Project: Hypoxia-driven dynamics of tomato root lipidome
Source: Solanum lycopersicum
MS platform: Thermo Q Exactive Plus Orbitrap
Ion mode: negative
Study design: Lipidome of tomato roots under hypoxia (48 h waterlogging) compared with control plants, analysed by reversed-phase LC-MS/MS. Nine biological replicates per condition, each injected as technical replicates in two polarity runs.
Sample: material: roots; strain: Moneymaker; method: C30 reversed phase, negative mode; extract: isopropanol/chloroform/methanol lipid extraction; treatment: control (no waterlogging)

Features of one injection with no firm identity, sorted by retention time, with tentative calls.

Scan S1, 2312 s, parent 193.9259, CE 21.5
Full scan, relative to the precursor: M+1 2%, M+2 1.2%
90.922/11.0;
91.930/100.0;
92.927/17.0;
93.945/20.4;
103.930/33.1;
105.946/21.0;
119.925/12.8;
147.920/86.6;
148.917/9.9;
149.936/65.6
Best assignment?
Reads as inorganic or metal-containing ion.

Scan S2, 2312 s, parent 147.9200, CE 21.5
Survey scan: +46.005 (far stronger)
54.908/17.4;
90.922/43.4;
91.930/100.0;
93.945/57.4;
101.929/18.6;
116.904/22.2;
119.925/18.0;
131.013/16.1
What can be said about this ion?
Reads as inorganic or metal-containing ion. A better scan would help confirm this.

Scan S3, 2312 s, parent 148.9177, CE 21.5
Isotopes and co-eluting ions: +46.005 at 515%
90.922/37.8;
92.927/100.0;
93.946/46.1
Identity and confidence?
Reads as inorganic or metal-containing ion.

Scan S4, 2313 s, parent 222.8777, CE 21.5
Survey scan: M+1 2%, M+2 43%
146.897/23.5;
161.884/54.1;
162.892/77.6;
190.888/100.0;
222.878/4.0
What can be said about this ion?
Reads as inorganic or metal-containing ion.

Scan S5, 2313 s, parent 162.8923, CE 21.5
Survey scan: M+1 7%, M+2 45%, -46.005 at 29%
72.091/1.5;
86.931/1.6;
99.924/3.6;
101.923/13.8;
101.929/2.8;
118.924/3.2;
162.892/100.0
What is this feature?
Reads as inorganic or metal-containing ion.

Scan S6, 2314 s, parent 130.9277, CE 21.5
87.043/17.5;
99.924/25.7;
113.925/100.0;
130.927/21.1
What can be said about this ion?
Reads as inorganic or metal-containing ion.

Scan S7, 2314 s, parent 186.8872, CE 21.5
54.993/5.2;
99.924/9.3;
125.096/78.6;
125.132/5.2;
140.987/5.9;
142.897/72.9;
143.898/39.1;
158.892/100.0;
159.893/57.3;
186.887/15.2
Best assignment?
Reads as inorganic or metal-containing ion. The spectrum may be mixed.

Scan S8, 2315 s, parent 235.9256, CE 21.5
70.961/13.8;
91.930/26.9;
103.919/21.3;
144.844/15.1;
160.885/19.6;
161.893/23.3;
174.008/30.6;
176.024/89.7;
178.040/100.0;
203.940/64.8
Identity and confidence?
Reads as inorganic or metal-containing ion. A better scan would help confirm this. The spectrum may be mixed.

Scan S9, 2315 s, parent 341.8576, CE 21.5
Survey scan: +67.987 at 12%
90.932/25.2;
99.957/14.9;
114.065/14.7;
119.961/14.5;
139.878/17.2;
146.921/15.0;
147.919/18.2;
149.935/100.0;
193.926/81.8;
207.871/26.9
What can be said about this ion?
Reads as inorganic or metal-containing ion.

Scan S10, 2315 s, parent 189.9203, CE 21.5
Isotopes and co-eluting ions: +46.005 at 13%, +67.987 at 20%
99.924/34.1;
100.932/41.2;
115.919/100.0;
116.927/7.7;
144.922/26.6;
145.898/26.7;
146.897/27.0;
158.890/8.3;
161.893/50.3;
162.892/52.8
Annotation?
Reads as inorganic or metal-containing ion.

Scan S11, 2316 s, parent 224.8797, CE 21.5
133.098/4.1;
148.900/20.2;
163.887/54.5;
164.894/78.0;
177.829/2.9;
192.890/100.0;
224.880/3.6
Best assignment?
Reads as inorganic or metal-containing ion.

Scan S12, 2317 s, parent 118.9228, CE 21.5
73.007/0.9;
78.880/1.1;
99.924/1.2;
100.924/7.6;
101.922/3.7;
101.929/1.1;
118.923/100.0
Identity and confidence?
Reads as inorganic or metal-containing ion. The spectrum may be mixed.

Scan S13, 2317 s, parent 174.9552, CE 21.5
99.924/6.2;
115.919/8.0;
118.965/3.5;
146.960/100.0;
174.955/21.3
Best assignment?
Reads as inorganic or metal-containing ion.

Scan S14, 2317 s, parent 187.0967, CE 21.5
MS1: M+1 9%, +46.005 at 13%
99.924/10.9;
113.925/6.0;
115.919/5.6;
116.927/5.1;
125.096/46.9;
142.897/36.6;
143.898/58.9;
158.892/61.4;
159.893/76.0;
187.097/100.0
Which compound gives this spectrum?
Reads as inorganic or metal-containing ion. A better scan would help confirm this.

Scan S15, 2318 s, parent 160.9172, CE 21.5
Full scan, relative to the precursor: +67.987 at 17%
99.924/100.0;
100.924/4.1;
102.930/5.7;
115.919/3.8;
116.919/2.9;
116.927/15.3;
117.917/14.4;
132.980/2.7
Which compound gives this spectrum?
Reads as inorganic or metal-containing ion.

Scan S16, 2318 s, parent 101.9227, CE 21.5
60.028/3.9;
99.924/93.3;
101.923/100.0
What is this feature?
Reads as inorganic or metal-containing ion. A better scan would help confirm this. The spectrum may be mixed.

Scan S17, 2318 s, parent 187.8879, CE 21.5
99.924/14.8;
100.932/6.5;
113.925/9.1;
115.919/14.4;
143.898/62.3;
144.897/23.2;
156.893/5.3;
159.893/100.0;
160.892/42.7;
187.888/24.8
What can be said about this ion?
Reads as inorganic or metal-containing ion.

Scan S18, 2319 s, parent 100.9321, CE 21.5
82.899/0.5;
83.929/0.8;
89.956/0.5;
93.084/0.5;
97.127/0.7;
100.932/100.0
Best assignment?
Reads as inorganic or metal-containing ion.

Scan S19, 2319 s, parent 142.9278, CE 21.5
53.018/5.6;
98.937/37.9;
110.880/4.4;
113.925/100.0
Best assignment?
Reads as inorganic or metal-containing ion. A better scan would help confirm this.

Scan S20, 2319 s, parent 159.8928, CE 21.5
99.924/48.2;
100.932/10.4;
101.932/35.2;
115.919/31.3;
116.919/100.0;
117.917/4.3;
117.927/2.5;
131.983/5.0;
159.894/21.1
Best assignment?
Reads as inorganic or metal-containing ion. The spectrum may be mixed.

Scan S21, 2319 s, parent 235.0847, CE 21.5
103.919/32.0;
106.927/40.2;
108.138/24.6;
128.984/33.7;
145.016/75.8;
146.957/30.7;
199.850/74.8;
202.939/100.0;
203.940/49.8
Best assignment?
Reads as inorganic or metal-containing ion. A better scan would help confirm this.

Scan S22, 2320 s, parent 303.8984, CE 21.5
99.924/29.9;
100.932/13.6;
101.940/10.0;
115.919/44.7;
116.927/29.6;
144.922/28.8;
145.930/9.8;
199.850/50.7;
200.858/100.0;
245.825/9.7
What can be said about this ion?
Reads as inorganic or metal-containing ion.

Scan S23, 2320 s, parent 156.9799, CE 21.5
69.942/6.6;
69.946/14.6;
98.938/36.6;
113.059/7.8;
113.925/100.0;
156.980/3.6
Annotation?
Reads as inorganic or metal-containing ion.

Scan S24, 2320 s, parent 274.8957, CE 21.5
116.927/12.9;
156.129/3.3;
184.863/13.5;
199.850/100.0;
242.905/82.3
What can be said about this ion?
Reads as inorganic or metal-containing ion.

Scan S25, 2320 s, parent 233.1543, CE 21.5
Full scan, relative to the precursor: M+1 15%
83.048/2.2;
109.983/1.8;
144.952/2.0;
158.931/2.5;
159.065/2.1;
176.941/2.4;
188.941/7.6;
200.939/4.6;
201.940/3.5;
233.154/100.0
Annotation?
Reads as inorganic or metal-containing ion. A better scan would help confirm this.

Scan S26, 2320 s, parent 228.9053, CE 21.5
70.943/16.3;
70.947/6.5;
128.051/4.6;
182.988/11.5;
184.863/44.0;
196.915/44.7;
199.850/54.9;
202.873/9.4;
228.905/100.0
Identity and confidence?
Reads as inorganic or metal-containing ion.

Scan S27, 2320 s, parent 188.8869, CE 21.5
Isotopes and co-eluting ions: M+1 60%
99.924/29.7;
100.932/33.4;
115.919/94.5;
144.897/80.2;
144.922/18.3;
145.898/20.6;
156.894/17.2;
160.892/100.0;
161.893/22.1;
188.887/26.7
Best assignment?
Reads as inorganic or metal-containing ion.

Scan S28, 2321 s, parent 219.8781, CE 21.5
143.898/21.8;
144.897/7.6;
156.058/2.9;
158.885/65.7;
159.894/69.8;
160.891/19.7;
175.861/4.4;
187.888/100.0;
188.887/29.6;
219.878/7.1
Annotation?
Reads as inorganic or metal-containing ion.

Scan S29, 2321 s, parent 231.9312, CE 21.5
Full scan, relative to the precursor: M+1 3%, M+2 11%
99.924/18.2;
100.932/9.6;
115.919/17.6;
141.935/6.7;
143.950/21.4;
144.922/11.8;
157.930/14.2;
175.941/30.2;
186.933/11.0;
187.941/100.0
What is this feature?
Reads as inorganic or metal-containing ion.

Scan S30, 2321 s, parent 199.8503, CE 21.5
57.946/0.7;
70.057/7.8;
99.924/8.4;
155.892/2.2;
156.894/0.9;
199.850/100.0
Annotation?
Reads as inorganic or metal-containing ion. A better scan would help confirm this.

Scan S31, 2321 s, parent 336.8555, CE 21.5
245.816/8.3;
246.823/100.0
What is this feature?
Reads as inorganic or metal-containing ion. A better scan would help confirm this.

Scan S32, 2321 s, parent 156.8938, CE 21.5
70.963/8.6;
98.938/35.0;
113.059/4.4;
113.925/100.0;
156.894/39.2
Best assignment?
Reads as inorganic or metal-containing ion. The spectrum may be mixed.

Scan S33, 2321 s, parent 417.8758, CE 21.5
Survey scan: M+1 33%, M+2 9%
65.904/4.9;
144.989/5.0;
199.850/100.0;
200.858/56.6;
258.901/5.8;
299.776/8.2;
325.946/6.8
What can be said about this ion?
Reads as inorganic or metal-containing ion.

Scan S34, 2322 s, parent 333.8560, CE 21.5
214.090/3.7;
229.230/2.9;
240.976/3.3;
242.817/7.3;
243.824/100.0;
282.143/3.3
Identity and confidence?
Reads as inorganic or metal-containing ion.
